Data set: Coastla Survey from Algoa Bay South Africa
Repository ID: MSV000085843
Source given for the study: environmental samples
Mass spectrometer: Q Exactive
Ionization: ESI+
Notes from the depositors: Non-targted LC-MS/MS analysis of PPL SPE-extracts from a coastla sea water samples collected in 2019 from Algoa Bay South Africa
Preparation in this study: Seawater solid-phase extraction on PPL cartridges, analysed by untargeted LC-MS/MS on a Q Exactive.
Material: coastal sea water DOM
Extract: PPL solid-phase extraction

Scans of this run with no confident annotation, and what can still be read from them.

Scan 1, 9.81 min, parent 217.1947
217.1948 100 C16H25+ (precursor)
175.1481 16 C13H19+
172.1154 14
161.1324 34 C12H17+
147.1167 24 C11H15+
135.1168 25 C10H15+
133.1012 35 C10H13+
130.1590 84
121.1013 25 C9H13+
119.0857 23 C9H11+
116.0530 12
109.1014 11 C8H13+
105.0701 11 C8H9+
95.0859 18 C7H11+
93.0703 16 C7H9+
91.0547 16 C7H7+
81.0704 15 C6H9+
79.0548 12 C6H7+
What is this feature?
Ion formula C16H25+; adduct and structure open. (p = 1.00)

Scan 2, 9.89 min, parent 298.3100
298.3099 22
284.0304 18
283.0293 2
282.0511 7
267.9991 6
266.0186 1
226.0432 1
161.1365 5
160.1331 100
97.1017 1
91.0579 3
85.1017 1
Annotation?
Ion formula C19H40NO+; adduct and structure open. A better scan would help confirm this. Some main peaks are unassigned, so the spectrum may be mixed.

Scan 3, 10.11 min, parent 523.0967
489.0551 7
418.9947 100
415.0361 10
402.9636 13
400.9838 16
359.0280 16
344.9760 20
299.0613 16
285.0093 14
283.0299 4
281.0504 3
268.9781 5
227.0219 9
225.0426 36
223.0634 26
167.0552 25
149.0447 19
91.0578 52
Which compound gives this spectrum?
Reads as siloxane background ion. (p = 0.95)

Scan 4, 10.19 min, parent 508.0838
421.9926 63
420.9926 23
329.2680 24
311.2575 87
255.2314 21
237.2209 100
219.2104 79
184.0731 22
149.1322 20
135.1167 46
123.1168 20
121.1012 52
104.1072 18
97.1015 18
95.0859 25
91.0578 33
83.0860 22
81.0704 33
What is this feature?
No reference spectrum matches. No formula scored well. Small ions: 149.1322 C11H17+, 135.1167 C10H15+, 123.1168 C9H15+, 121.1012 C9H13+, 104.1072 C5H14NO+, 97.1015 C7H13+, 95.0859 C7H11+, 83.0860 C6H11+, 81.0704 C6H9+. Often a marker: 104.1072 (choline); isomers are possible.

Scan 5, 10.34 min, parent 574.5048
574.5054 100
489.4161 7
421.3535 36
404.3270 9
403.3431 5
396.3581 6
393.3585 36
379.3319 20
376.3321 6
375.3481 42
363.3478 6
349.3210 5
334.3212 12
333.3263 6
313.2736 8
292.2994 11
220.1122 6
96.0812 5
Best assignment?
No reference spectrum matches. No formula scored well. Small ions: 96.0812 C6H10N+.

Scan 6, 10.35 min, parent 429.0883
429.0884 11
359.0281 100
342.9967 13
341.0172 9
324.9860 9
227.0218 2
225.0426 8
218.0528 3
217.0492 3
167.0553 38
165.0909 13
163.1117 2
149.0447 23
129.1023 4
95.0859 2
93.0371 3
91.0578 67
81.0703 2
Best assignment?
Reads as siloxane background ion. (p = 0.95)

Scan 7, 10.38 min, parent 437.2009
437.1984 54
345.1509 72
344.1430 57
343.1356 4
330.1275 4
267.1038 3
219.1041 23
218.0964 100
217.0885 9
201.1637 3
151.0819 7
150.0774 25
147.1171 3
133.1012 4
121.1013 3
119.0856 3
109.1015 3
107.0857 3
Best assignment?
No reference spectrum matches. Candidate ion formulas, none certain: C32H25N2+ 0.61. If right, neutral C32H24N2, [M+H]+. Assuming C32H25N2+: assigned ions: 344.1430 C26H18N+, 218.0964 C16H12N+.

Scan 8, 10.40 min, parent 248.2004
248.2004 100 C16H26NO+ (precursor)
225.0424 2
220.2056 22 C15H26N+
203.1791 77 C15H23+
175.1478 2
161.1322 6 C12H17+
147.1166 8 C11H15+
133.1010 4 C10H13+
123.1168 1
121.1012 4 C9H13+
119.0855 3
109.1013 7 C8H13+
107.0857 6 C8H11+
105.0700 2
95.0858 11 C7H11+
93.0702 2
81.0704 2
Which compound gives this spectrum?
Likely formula C16H25NO ([M+H]+, ion C16H26NO+). (p = 0.71).
Chance of each structure for C16H25NO [M+H]+: CC12CCCC3(C1)C(NC=O)=CC(C)(C)C3CC2 (0.28); C=C(C)C1CCC2(C)CCCC(=C)C2C1NC=O (in silico) (0.04); other (0.68)

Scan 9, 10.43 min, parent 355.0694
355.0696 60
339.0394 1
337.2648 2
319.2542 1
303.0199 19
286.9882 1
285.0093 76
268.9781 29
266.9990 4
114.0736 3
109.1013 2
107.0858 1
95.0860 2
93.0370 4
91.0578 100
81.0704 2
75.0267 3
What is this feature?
Reads as siloxane background ion. (p = 0.95)

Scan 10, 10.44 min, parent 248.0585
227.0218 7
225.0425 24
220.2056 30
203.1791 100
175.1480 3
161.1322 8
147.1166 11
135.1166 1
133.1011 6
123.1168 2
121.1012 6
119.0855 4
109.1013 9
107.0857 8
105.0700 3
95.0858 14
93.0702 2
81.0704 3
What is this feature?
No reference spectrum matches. No formula scored well. Small ions: 109.1013 C8H13+, 107.0857 C8H11+, 95.0858 C7H11+.

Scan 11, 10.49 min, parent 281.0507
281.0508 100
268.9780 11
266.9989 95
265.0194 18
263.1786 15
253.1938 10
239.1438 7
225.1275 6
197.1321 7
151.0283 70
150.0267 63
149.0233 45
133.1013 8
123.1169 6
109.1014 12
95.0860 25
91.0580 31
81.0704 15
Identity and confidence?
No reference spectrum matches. No formula scored well.

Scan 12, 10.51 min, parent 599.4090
420.9813 20
361.0179 19
346.9667 16
301.0595 20
299.0610 22
233.1532 23 C15H21O2+
225.0401 14
221.1511 16
167.1065 17 C10H15O2+
167.0554 42
149.0448 30
147.0804 23 C10H11O+
145.1010 14 C11H13+
121.1013 18 C9H13+
119.0856 24 C9H11+
109.1014 100 C8H13+
93.0703 14 C7H9+
91.0580 85
What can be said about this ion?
Ion formula probably C40H55O4+. A better scan would help confirm this. (p = 0.79)

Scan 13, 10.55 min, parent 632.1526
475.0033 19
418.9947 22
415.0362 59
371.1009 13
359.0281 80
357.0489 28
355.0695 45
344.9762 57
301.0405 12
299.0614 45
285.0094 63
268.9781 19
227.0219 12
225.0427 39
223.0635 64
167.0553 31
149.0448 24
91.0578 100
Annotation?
Reads as siloxane background ion. (p = 0.95)

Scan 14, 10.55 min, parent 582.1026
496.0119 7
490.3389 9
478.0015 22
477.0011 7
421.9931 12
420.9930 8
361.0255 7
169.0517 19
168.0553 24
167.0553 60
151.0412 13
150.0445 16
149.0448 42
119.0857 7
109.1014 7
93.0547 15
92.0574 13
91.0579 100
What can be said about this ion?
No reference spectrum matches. No formula scored well. Small ions: 149.0448 C5H9O5+, 119.0857 C9H11+, 109.1014 C8H13+, 93.0547 C3H9O3+.

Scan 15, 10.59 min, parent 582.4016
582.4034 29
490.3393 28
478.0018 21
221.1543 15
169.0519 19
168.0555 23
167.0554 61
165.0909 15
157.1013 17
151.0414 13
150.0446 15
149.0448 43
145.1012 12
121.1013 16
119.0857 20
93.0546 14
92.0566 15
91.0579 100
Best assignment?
Ion formula probably C40H53O3+. What was isolated is the M+1 isotope of that ion.

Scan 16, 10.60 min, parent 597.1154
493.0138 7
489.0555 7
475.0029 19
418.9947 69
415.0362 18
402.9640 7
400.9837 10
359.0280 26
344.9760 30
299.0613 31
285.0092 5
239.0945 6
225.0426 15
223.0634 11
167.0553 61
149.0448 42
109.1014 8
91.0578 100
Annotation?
Reads as siloxane background ion. (p = 0.95)

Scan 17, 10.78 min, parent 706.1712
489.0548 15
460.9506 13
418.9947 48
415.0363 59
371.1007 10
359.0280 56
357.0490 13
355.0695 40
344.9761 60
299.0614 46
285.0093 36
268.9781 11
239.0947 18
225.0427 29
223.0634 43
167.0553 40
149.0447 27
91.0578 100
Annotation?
Reads as siloxane background ion. (p = 0.95)

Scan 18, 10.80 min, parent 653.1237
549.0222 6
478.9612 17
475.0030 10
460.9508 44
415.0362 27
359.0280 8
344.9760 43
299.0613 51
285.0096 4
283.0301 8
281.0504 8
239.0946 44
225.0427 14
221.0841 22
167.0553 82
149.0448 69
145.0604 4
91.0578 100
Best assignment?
Reads as siloxane background ion. (p = 0.95)

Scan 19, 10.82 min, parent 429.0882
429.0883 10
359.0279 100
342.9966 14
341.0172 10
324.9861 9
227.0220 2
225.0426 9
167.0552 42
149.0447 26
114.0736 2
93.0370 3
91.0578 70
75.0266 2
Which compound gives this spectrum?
Reads as siloxane background ion. (p = 0.95)

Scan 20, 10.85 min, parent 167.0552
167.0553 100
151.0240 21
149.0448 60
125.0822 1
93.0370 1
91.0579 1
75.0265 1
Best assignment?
Reads as siloxane background ion. (p = 0.95)

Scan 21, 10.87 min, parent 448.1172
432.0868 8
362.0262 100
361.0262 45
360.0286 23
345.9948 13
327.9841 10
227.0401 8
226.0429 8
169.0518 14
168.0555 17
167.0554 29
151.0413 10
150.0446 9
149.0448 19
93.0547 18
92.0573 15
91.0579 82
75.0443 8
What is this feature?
Reads as metal adduct ion. (p = 0.54)

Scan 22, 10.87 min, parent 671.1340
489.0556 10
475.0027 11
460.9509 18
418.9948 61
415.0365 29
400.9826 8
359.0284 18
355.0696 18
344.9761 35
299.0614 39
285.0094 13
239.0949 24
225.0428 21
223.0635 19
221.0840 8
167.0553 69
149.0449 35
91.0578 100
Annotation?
Reads as siloxane background ion. (p = 0.95)

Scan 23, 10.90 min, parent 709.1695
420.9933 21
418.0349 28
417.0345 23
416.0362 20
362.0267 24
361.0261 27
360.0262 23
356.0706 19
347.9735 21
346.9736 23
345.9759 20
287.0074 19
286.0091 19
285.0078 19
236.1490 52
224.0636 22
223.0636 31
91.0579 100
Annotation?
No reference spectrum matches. No formula scored well.

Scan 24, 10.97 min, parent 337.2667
337.2670 100 C20H37N2S+ (precursor)
264.1787 1
205.1952 2 C15H25+
163.1483 1
149.1324 17 C11H17+
135.1167 3 C10H15+
133.0794 29 C5H13N2S+
123.1169 4 C9H15+
121.1011 1 C9H13+
116.0530 29 C5H10NS+
109.1014 3 C8H13+
107.0859 2 C8H11+
97.1015 1
95.0860 3 C7H11+
93.0704 2 C7H9+
88.0220 9 C3H6NS+
81.0703 2 C6H9+
What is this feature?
Ion formula probably C20H37N2S+. (p = 0.65)

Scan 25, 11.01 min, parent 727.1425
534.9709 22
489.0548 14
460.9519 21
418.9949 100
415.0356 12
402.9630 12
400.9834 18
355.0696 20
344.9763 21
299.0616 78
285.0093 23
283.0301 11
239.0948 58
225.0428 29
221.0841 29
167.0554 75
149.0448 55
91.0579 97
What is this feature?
Reads as siloxane background ion. (p = 0.95)
